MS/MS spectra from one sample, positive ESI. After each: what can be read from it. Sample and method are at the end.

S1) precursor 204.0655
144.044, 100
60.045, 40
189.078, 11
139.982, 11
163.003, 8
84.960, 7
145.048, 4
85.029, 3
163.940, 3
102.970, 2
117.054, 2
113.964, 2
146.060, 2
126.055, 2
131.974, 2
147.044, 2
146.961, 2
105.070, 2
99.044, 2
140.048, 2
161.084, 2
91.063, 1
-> Ion C11H10NO3+, likely [M+H]+ of C11H9NO3; structure open. It comes off at 3.8 min.
Peaks: 144.044 C9H6NO+ (loss of C2H4O2)
Chance of each structure for C11H9NO3 [M+H]+: COC(=O)C(=O)c1c[nH]c2ccccc12, p=0.18; other, p=0.82

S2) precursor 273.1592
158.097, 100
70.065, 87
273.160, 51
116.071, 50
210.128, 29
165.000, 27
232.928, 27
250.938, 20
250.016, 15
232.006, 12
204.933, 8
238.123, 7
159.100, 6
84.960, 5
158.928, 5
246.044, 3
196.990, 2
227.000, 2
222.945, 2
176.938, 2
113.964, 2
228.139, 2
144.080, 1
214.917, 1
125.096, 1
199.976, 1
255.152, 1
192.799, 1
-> Tentative composition C16H21N2O2+. It comes off at 3.7 min.
Peaks: 70.065 C4H8N+; 116.071 C5H10NO2+; 158.097 C11H12N+; 210.128 C15H16N+ (loss of CH5NO2); 238.123 C16H16NO+ (loss of H2O + NH3); 273.160 precursor

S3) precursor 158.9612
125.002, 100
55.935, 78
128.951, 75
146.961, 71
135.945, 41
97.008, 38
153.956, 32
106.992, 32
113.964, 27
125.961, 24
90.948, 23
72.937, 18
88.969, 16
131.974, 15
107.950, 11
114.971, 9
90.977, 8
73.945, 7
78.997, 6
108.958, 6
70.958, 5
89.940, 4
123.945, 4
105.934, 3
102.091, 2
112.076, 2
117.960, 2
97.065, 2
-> Reads as inorganic or metal-containing ion. It comes off at 3.7 min.

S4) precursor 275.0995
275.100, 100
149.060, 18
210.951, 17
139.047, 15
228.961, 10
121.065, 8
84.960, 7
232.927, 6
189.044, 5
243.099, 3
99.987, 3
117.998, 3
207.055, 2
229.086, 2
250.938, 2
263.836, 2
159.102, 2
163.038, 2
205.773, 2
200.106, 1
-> Fragments with one fitting formula: 159.102 C8H15O3+, 121.065 C8H9O+. No formula scored well. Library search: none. It comes off at 3.6 min.

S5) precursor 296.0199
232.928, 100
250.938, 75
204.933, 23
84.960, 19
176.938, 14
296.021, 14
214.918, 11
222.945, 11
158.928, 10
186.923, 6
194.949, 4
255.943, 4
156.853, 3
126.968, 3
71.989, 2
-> Reads as inorganic or metal-containing ion. It comes off at 3.8 min.

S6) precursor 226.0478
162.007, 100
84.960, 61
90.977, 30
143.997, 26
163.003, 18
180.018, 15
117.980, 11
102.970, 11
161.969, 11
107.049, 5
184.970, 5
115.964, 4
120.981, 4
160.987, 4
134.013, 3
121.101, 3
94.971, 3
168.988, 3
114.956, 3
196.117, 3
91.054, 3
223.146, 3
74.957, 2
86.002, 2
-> The ion is C11H9NNaO3+. Another ion of the same compound would help confirm this. It comes off at 3.8 min.

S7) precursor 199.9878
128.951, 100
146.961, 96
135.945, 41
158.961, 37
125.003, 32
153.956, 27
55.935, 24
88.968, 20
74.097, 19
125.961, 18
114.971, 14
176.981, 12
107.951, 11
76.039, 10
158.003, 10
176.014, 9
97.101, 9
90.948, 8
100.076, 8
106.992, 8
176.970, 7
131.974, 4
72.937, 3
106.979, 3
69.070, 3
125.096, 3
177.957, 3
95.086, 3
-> Reads as inorganic or metal-containing ion. It comes off at 3.7 min.

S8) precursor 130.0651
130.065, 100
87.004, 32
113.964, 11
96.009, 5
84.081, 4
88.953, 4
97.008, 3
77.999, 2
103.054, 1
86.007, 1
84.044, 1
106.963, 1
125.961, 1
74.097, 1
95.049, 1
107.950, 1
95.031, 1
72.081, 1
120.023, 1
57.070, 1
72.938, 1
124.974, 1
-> The ion is C9H8N+. May be an in-source fragment. It comes off at 3.7 min.

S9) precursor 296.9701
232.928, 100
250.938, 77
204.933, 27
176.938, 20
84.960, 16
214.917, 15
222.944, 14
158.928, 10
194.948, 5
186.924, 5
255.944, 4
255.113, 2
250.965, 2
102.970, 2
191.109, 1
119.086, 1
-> Reads as inorganic or metal-containing ion. It comes off at 3.8 min.

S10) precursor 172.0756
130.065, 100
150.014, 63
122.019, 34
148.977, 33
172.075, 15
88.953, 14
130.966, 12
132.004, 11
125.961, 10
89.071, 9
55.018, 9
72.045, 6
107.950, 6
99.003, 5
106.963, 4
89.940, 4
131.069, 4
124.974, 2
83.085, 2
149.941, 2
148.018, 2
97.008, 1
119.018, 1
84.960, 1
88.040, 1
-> The ion is C11H10NO+. Some main peaks are unassigned, so the spectrum may be mixed. It comes off at 3.7 min.

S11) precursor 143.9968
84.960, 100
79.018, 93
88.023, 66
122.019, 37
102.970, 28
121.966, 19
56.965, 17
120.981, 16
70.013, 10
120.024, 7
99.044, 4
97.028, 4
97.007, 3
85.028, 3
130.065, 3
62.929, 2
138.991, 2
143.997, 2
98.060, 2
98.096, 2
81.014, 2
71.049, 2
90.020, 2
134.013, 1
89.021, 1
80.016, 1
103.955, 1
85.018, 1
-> Reads as inorganic or metal-containing ion. A better scan would help confirm this. It comes off at 3.7 min.

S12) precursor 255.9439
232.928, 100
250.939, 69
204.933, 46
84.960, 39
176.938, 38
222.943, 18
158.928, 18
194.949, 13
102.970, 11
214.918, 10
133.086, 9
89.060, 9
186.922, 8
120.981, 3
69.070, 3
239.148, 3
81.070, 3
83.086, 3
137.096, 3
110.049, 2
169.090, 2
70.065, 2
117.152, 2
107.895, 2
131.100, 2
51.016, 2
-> Reads as inorganic or metal-containing ion. It comes off at 3.8 min.

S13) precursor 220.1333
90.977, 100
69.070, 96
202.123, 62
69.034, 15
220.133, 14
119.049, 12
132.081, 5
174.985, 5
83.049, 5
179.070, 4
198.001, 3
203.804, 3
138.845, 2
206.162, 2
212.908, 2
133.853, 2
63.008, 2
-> Ion C13H18NO2+, likely [M+H]+ of C13H17NO2; structure open. It comes off at 3.8 min.
Peaks: 69.034 C4H5O+; 69.070 C5H9+; 83.049 C5H7O+; 119.049 C8H7O+; 132.081 C9H10N+ (loss of C4H8O2); 202.123 C13H16NO+ (loss of H2O); 220.133 precursor

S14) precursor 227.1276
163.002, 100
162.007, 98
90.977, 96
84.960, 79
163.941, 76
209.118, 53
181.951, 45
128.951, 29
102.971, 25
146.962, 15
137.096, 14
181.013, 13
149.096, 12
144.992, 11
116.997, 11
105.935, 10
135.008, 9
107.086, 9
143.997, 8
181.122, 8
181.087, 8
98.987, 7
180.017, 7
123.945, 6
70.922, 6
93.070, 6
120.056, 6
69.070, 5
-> The ion is C12H19O4+. A better scan would help confirm this. Some main peaks are unassigned, so the spectrum may be mixed. It comes off at 3.8 min.

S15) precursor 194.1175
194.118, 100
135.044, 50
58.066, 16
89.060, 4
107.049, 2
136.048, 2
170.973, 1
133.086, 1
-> [M]+ of C11H16NO2; best candidate, uncertain: (4-carboxyphenyl)methyl-trimethylazanium, C[N+](C)(C)Cc1ccc(C(=O)O)cc1. It comes off at 3.7 min.
Peaks: 58.066 C3H8N+; 107.049 C7H7O+ (loss of C4H9NO); 135.044 C8H7O2+ (loss of C3H9N); 194.118 precursor
Chance of each structure for C11H16NO2 [M]+: (4-carboxyphenyl)methyl-trimethylazanium, C[N+](C)(C)Cc1ccc(C(=O)O)cc1, p=0.58; (3-carboxyphenyl)methyl-trimethylazanium, C[N+](C)(C)Cc1cccc(C(=O)O)c1, p=0.06; other, p=0.36
